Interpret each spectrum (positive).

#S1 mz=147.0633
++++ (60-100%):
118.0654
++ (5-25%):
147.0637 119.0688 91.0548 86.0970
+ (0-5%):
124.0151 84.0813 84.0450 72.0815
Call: No annotation. Observed at 0.8 min.

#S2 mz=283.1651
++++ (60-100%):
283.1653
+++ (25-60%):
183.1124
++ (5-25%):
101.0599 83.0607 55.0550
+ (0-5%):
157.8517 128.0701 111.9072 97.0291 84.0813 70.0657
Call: Best ion formula, uncertain: C14H23N2O4+. Observed at 0.8 min.
Structure candidates for C14H23N2O4 [M]+, most likely first: 0.16 Cc1n(CCCCC(=O)O)cc[n+]1CCCCC(=O)O (in silico); 0.84 something else
Annotated peaks: m/z 55.0550 C4H7+; m/z 70.0657 C4H8N+; m/z 83.0607 C4H7N2+; m/z 84.0813 C5H10N+; m/z 97.0291 C5H5O2+; m/z 101.0599 C5H9O2+; m/z 128.0701 C6H10NO2+; m/z 183.1124 C9H15N2O2+; m/z 283.1653 precursor

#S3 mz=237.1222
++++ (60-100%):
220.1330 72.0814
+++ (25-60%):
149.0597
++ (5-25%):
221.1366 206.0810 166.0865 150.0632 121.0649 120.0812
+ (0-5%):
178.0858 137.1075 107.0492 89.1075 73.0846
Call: C12H17N2O3+; most likely C12H16N2O3 as [M+H]+. No structure assigned. Likely class: Carboxylic acids and derivatives. Observed at 0.8 min.
Structure candidates for C12H16N2O3 [M+H]+, most likely first: 0.16 Ala-phe, CC(N)C(=O)NC(Cc1ccccc1)C(=O)O; 0.10 beta-Ala-Phe, NCCC(=O)NC(Cc1ccccc1)C(=O)O; 0.03 2-[[2-(methylamino)acetyl]amino]-3-phenylpropanoic acid, CNCC(=O)NC(Cc1ccccc1)C(=O)O (in silico); 0.71 something else
Annotated peaks: m/z 72.0814 C4H10N+; m/z 120.0812 C8H10N+; m/z 121.0649 C8H9O+; m/z 149.0597 C9H9O2+ loss of C3H8N2O; m/z 166.0865 C9H12NO2+ loss of C3H5NO; m/z 178.0858 C10H12NO2+ loss of C2H5NO; m/z 206.0810 C11H12NO3+ loss of CH5N

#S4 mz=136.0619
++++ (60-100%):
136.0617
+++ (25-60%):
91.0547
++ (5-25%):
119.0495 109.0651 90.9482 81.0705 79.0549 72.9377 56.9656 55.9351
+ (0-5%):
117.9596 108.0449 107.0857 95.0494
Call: Best ion formula, uncertain: C5H6N5+. This scan alone may not settle the call. Observed at 0.8 min.

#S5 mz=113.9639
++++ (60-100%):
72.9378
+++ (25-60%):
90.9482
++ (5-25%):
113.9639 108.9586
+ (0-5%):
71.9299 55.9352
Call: Likely iron adduct ion: FeC2H4NO+. Observed at 0.9 min.

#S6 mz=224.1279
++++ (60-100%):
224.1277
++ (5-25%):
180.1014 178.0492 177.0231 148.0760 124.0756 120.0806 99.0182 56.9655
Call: Best ion formula, uncertain: C12H18NO3+. Observed at 0.9 min.
Annotated peaks: m/z 120.0806 C8H10N+; m/z 124.0756 C7H10NO+; m/z 148.0760 C9H10NO+ loss of C3H8O2; m/z 180.1014 C10H14NO2+ loss of C2H4O; m/z 224.1277 precursor

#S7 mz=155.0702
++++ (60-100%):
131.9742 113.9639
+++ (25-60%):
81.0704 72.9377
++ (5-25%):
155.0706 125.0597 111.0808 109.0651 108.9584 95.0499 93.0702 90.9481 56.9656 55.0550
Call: Ion formula C8H11O3+; adduct and structure open. Some main peaks are unassigned, so the spectrum may be mixed. Observed at 0.9 min.

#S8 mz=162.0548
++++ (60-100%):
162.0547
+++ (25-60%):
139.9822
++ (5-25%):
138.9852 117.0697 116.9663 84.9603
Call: Best ion formula, uncertain: C9H8NO2+. Observed at 1.0 min.

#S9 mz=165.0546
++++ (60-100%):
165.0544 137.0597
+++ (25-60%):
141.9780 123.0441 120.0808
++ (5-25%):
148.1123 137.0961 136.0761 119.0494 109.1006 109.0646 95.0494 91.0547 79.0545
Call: Mass differences fit CO to 137.0597, C2H2O to 123.0441, CH2O2 to 119.0494, C2H2O3 to 91.0547. Fragments with one fitting formula: 123.0441 C7H7O2+, 109.0646 C7H9O+, 95.0494 C6H7O+, 91.0547 C7H7+, 79.0545 C6H7+. Observed at 1.0 min.

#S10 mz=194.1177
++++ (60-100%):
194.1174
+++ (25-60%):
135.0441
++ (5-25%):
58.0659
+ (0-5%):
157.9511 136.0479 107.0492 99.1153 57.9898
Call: [M]+ of C11H16NO2; best candidate, uncertain: (4-carboxyphenyl)methyl-trimethylazanium, C[N+](C)(C)Cc1ccc(C(=O)O)cc1. Observed at 1.1 min.
Structure candidates for C11H16NO2 [M]+, most likely first: 0.58 (4-carboxyphenyl)methyl-trimethylazanium, C[N+](C)(C)Cc1ccc(C(=O)O)cc1; 0.06 (3-carboxyphenyl)methyl-trimethylazanium, C[N+](C)(C)Cc1cccc(C(=O)O)c1; 0.36 something else
Annotated peaks: m/z 58.0659 C3H8N+; m/z 107.0492 C7H7O+ loss of C4H9NO; m/z 135.0441 C8H7O2+ loss of C3H9N; m/z 194.1174 precursor

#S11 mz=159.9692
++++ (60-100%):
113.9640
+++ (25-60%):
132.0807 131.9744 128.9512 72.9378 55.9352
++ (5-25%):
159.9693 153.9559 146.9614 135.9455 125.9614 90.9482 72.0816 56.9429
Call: Likely inorganic or metal-containing ion. Observed at 1.2 min.

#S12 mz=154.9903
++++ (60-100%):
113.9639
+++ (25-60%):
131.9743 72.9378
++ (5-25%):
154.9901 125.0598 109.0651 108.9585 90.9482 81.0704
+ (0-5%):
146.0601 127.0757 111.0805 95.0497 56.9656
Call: Likely inorganic or metal-containing ion. Observed at 1.2 min.

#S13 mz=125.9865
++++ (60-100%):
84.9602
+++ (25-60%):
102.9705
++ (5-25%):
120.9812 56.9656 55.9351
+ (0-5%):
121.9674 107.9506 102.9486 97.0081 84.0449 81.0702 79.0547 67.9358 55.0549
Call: Likely calcium adduct ion: CaC3H4NO2+. Observed at 1.3 min.

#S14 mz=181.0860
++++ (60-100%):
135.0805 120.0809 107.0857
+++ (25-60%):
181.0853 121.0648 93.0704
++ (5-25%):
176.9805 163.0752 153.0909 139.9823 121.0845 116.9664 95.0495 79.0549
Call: Mass differences fit H2O to 163.0752, CH2O2 to 135.0805, C2H4O2 to 121.0648, C2H2O3 to 107.0857. Fragments with one fitting formula: 135.0805 C9H11O+, 121.0648 C8H9O+, 120.0809 C8H10N+, 107.0857 C8H11+, 95.0495 C6H7O+, 93.0704 C7H9+, 79.0549 C6H7+. Observed at 1.3 min.

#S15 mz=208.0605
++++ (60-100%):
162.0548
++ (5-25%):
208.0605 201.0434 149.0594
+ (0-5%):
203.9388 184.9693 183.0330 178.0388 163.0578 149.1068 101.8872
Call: C10H10NO4+; most likely C10H9NO4 as [M+H]+. No structure assigned. Observed at 1.4 min.
Annotated peaks: m/z 149.0594 C9H9O2+ loss of CHNO2; m/z 162.0548 C9H8NO2+ loss of CH2O2; m/z 208.0605 precursor

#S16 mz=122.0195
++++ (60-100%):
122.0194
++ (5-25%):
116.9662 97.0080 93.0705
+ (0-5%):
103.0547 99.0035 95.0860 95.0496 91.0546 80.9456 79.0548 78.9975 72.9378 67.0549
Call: Unassigned. Observed at 1.4 min.

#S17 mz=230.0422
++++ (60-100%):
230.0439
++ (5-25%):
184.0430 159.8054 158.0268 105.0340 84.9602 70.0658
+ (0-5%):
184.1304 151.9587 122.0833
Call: Ion formula C10H9NNaO4+; adduct and structure open. Another ion of the same compound would help confirm this. Observed at 1.5 min.

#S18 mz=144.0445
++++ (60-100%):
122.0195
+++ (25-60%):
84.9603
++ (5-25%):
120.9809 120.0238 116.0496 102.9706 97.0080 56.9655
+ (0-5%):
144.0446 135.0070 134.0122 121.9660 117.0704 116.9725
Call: Best ion formula, uncertain: C9H6NO+. This scan alone may not settle the call. Some main peaks are unassigned, so the spectrum may be mixed. Observed at 1.5 min.

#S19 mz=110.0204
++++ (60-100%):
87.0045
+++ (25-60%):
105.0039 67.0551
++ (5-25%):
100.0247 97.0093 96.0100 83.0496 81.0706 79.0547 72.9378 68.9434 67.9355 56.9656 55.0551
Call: Likely magnesium adduct ion: MgC2H4N3O+. This scan alone may not settle the call. Observed at 1.6 min.

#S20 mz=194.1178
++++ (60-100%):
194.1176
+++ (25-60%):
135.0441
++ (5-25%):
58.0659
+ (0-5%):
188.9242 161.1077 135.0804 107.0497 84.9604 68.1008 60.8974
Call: [M]+ of C11H16NO2; best candidate, uncertain: (4-carboxyphenyl)methyl-trimethylazanium, C[N+](C)(C)Cc1ccc(C(=O)O)cc1. Observed at 1.6 min.
Structure candidates for C11H16NO2 [M]+, most likely first: 0.57 (4-carboxyphenyl)methyl-trimethylazanium, C[N+](C)(C)Cc1ccc(C(=O)O)cc1; 0.06 (3-carboxyphenyl)methyl-trimethylazanium, C[N+](C)(C)Cc1cccc(C(=O)O)c1; 0.37 something else
Annotated peaks: m/z 58.0659 C3H8N+; m/z 107.0497 C7H7O+ loss of C4H9NO; m/z 135.0441 C8H7O2+ loss of C3H9N; m/z 194.1176 precursor

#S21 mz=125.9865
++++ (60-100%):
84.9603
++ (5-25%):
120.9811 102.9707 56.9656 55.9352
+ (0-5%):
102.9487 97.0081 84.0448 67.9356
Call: Likely calcium adduct ion: CaC3H4NO2+. Observed at 1.8 min.

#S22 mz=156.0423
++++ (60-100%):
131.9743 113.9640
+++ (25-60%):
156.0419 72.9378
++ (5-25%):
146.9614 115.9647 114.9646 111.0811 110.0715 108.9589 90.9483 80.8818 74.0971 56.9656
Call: Not annotated. Observed at 1.8 min.

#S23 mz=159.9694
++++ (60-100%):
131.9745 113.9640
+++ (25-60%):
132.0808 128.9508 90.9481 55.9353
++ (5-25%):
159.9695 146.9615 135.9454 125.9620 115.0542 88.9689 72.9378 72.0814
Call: Likely inorganic or metal-containing ion. Observed at 1.8 min.

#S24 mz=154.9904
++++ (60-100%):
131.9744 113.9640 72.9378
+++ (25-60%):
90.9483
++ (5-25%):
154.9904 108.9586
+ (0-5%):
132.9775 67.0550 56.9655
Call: Likely inorganic or metal-containing ion. Observed at 1.8 min.

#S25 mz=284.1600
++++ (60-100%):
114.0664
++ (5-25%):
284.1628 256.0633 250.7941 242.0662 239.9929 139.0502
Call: Fragments with one fitting formula: 139.0502 C6H7N2O2+, 114.0664 C4H8N3O+. Candidate ion formulas, none certain: C13H22N3O4+, score 0.43. Observed at 1.9 min.

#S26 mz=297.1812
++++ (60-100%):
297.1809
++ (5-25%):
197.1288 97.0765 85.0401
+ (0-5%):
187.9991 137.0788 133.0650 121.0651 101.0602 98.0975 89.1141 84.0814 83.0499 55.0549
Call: Best ion formula, uncertain: C15H25N2O4+. This scan alone may not settle the call. Observed at 2.0 min.
Annotated peaks: m/z 55.0549 C4H7+; m/z 83.0499 C5H7O+; m/z 84.0814 C5H10N+; m/z 85.0401 C3H5N2O+; m/z 97.0765 C5H9N2+; m/z 98.0975 C6H12N+; m/z 101.0602 C5H9O2+; m/z 121.0651 C8H9O+; m/z 133.0650 C9H9O+; m/z 197.1288 C10H17N2O2+; m/z 297.1809 precursor

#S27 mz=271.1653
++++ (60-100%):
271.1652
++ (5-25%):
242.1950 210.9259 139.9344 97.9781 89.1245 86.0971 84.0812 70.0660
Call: Best ion formula, uncertain: C13H23N2O4+. This scan alone may not settle the call. Observed at 2.0 min.

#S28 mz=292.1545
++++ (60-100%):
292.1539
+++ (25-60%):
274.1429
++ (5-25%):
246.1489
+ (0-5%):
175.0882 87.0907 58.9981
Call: Ion formula C16H22NO4+; adduct and structure open. This scan alone may not settle the call. Observed at 2.0 min.

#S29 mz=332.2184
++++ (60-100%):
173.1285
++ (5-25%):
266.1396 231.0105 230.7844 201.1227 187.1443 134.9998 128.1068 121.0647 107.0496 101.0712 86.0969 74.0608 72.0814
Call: C15H30N3O5+; most likely C15H29N3O5 as [M+H]+. No structure assigned. Observed at 2.1 min.
Structure candidates for C15H29N3O5 [M+H]+, most likely first: 0.21 Thr-Val-Leu, CC(C)CC(NC(=O)C(NC(=O)C(N)C(C)O)C(C)C)C(=O)O; 0.09 Thr-Val-Ile, CCC(C)C(NC(=O)C(NC(=O)C(N)C(C)O)C(C)C)C(=O)O; 0.70 something else
Annotated peaks: m/z 72.0814 C4H10N+; m/z 74.0608 C3H8NO+; m/z 86.0969 C5H12N+; m/z 101.0712 C4H9N2O+; m/z 107.0496 C7H7O+; m/z 121.0647 C8H9O+; m/z 128.1068 C7H14NO+; m/z 173.1285 C8H17N2O2+; m/z 187.1443 C9H19N2O2+

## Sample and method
Sample origin: Rattus norvegicus
Acquired on: Q Exactive
Study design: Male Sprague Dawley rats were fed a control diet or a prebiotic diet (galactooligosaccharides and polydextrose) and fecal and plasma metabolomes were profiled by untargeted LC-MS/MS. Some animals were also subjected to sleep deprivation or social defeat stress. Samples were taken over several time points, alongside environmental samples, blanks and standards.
Time: time point 2
Method: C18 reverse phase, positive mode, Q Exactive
Strain: Sprague Dawley
Latitude and longitude as deposited: 42.06 N, 87.67 W
Material: feces
Extract: methanol-water methanol-water (1:1)
Treatment: prebiotic diet (GOS and polydextrose)
Title: ONR Primary - Stool and Plasma
Tags: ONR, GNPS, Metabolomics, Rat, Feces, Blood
